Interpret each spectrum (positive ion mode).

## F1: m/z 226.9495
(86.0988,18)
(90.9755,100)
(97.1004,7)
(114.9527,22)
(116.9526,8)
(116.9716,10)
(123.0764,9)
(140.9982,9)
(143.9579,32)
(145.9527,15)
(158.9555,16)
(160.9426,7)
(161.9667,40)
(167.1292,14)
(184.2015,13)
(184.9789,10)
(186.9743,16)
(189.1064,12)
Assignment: Best ion formula, uncertain: C5H7O4S3+. A better scan would help confirm this. Some main peaks are unassigned, so the spectrum may be mixed. RT = 9.8 min

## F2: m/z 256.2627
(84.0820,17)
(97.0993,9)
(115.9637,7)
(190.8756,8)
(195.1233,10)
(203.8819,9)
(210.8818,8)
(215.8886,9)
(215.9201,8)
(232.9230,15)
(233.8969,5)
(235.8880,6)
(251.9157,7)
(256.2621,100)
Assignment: Composition C16H34NO+; not identified further. A better scan would help confirm this. RT = 7.1 min

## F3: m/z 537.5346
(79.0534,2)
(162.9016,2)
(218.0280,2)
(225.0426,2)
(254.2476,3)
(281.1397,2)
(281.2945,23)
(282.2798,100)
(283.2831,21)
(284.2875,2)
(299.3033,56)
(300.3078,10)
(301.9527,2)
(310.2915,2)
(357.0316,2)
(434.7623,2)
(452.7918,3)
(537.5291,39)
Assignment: [M+H]+ of C34H68N2O2; a weak lead is N-[2-(hexadecanoylamino)ethyl]hexadecanamide, CCCCCCCCCCCCCCCC(=O)NCCNC(=O)CCCCCCCCCCCCCCC or something close to it. Class: Fatty Acyls. (p = 0.66). RT = 7.5 min.
Chance of each structure for C34H68N2O2 [M+H]+: N-[2-(hexadecanoylamino)ethyl]hexadecanamide, CCCCCCCCCCCCCCCC(=O)NCCNC(=O)CCCCCCCCCCCCCCC 0.66; something else 0.34
Peak formulas, by exact mass: m/z 281.2945 C18H37N2+; m/z 282.2798 C18H36NO+; m/z 299.3033 C18H39N2O+; m/z 537.5291 C34H69N2O2+ precursor

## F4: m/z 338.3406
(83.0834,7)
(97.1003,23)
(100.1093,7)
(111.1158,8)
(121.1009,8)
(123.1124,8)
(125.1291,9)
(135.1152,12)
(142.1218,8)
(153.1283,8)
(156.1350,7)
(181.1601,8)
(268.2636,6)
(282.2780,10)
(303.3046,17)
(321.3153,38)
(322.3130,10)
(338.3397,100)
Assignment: A weak lead: FA 22:1 amide, C22H43NO, [M+H]+. (p = 0.59). RT = 7.8 min.
Peak formulas, by exact mass: m/z 97.1003 C7H13+; m/z 111.1158 C8H15+; m/z 121.1009 C9H13+; m/z 142.1218 C8H16NO+; m/z 268.2636 C17H34NO+ (loss of C5H10); m/z 282.2780 C18H36NO+ (loss of C4H8); m/z 303.3046 C22H39+ (loss of H2O + NH3); m/z 321.3153 C22H41O+ (loss of NH3); m/z 338.3397 C22H44NO+ precursor

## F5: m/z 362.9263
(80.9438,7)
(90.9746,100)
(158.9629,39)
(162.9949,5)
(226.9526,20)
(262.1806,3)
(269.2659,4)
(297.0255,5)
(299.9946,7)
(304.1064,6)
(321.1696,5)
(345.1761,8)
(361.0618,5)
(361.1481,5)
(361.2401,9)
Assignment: Likely inorganic or metal-containing ion. (p = 0.80). RT = 9.9 min

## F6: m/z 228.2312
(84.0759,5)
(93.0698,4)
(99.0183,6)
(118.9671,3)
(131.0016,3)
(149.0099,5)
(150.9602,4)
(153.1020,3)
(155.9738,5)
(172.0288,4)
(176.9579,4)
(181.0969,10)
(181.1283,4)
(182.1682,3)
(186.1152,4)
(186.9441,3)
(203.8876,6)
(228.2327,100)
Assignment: Best ion formula, uncertain: C14H30NO+. A better scan would help confirm this. RT = 6.2 min

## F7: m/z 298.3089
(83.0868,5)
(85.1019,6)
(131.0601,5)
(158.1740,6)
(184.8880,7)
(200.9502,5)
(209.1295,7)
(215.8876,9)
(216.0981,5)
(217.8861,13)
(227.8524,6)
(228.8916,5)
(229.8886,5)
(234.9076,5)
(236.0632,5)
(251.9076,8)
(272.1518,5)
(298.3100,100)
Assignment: Best ion formula, uncertain: C19H40NO+. A better scan would help confirm this. RT = 7.6 min

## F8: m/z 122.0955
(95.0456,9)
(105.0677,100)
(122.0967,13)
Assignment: Best ion formula, uncertain: C8H12N+. A better scan would help confirm this. RT = 6.0 min

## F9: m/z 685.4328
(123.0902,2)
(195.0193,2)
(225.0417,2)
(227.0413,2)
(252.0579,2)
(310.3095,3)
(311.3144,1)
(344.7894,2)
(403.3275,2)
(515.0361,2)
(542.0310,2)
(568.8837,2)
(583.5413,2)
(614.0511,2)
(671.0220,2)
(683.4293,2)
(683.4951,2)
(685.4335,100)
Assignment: Best ion formula, uncertain: C42H63NaO4P+. A better scan would help confirm this. RT = 9.6 min

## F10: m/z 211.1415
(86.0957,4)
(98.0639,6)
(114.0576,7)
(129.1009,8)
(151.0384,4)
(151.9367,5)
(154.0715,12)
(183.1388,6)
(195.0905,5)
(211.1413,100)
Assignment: Best ion formula, uncertain: C9H20N2NaO2+. A better scan would help confirm this. RT = 7.5 min

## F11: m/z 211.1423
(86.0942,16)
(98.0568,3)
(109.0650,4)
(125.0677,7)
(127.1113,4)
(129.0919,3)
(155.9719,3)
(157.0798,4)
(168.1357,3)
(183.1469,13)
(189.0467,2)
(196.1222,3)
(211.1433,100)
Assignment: Composition C11H19N2O2+; not identified further. A better scan would help confirm this. RT = 6.4 min

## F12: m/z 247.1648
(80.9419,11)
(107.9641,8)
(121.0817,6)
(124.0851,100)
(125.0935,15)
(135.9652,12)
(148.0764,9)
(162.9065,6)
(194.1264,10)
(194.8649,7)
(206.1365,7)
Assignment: Best ion formula, uncertain: C12H19N6+. A better scan would help confirm this. Some main peaks are unassigned, so the spectrum may be mixed. RT = 9.2 min

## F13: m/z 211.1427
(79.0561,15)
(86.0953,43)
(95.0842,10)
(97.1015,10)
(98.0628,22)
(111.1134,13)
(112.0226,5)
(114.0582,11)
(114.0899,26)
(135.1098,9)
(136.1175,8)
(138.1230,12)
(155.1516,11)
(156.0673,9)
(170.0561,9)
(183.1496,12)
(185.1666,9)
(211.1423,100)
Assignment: [M+H]+ of C11H18N2O2; a weak lead is Cyclo(proline-leucine), CC(C)CC1NC(=O)C2CCCN2C1=O or something close to it. RT = 9.1 min

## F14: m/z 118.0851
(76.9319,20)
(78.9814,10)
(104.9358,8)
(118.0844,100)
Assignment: Likely inorganic or metal-containing ion. A better scan would help confirm this. (p = 0.62). RT = 8.0 min

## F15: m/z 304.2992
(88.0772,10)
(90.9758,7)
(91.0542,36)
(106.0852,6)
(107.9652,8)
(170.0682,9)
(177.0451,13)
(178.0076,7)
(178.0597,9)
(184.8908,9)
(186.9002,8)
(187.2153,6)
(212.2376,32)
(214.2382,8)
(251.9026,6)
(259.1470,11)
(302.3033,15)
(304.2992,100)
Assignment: [M]+ of C21H38N; a weak lead is Benzododecinium, CCCCCCCCCCCC[N+](C)(C)Cc1ccccc1 or something close to it. RT = 9.9 min

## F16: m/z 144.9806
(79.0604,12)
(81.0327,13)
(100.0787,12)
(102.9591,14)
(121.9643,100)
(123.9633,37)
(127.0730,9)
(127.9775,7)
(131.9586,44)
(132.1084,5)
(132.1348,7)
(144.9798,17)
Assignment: Best ion formula, uncertain: C2H7ClO3P+. A better scan would help confirm this. Some main peaks are unassigned, so the spectrum may be mixed. RT = 8.5 min

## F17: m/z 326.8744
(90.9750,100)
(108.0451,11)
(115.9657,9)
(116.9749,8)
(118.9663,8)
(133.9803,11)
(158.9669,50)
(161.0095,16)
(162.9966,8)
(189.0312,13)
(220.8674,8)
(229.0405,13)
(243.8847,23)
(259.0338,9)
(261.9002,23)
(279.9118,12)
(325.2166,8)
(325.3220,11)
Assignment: Reads as salt cluster ion (C2H4O4Cl2F3Na3K+). A better scan would help confirm this. (p = 0.92). RT = 9.8 min

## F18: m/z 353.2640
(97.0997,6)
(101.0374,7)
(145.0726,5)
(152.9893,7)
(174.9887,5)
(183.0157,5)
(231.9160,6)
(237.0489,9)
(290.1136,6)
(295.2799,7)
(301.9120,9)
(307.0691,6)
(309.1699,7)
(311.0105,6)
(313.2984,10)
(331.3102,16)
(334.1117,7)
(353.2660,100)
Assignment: Best ion formula, uncertain: C19H38NaO4+. This ion alone may not settle the call. RT = 6.2 min

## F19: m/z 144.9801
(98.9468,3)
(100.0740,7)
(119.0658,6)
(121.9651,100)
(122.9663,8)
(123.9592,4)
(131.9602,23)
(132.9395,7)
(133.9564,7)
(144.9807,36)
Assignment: Likely inorganic or metal-containing ion. (p = 0.80). RT = 9.1 min

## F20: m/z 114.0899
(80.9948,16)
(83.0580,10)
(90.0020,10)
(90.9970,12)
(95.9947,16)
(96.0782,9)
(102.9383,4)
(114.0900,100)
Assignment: Best ion formula, uncertain: C6H12NO+. RT = 8.3 min

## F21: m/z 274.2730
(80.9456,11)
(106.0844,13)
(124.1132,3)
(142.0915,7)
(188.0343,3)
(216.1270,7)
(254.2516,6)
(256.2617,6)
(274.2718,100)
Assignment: Best ion formula, uncertain: C16H36NO2+. A better scan would help confirm this. RT = 9.9 min

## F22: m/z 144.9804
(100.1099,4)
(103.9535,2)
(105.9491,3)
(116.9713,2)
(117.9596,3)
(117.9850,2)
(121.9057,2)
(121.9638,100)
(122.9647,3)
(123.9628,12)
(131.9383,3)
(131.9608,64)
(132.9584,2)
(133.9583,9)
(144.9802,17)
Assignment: Likely inorganic or metal-containing ion. (p = 0.80). RT = 9.8 min

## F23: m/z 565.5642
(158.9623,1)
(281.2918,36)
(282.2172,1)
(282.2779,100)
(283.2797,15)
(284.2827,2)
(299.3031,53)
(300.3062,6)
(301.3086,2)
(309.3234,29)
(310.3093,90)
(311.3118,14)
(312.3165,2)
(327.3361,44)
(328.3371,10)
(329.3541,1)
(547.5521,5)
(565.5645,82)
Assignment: Likely N-[2-(hexadecanoylamino)ethyl]octadecanamide, CCCCCCCCCCCCCCCCCC(=O)NCCNC(=O)CCCCCCCCCCCCCCC or a close isomer (C36H72N2O2, [M+H]+). Class: Fatty Acyls. (p = 0.73). RT = 9.5 min.
Chance of each structure for C36H72N2O2 [M+H]+: N-[2-(hexadecanoylamino)ethyl]octadecanamide, CCCCCCCCCCCCCCCCCC(=O)NCCNC(=O)CCCCCCCCCCCCCCC 0.73; something else 0.27
Peak formulas, by exact mass: m/z 282.2779 C18H36NO+; m/z 299.3031 C18H39N2O+; m/z 309.3234 C20H41N2+; m/z 310.3093 C20H40NO+; m/z 327.3361 C20H43N2O+; m/z 547.5521 C36H71N2O+ (loss of H2O); m/z 565.5645 C36H73N2O2+ precursor

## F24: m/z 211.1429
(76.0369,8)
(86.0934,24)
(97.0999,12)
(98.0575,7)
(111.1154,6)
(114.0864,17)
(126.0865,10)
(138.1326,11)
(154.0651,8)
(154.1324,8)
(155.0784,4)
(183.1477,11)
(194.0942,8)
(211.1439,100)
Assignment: Best ion formula, uncertain: C11H19N2O2+. RT = 8.6 min

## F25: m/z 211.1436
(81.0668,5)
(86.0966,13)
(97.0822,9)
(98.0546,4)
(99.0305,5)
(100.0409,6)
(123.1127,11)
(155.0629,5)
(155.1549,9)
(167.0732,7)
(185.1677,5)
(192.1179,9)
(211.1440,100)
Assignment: Best ion formula, uncertain: C11H19N2O2+. RT = 8.0 min

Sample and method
Species named by the depositors: Homo sapiens
Mass spectrometer: maXis
Material: culture supernatant
Strain: Propionibacterium acnes HL110PA1
Method: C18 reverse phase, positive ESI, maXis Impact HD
Extract: SPE, 100% methanol elution
Setting: anaerobic
Medium: reinforced clostridial medium
Data set: HMP cultures full set
MassIVE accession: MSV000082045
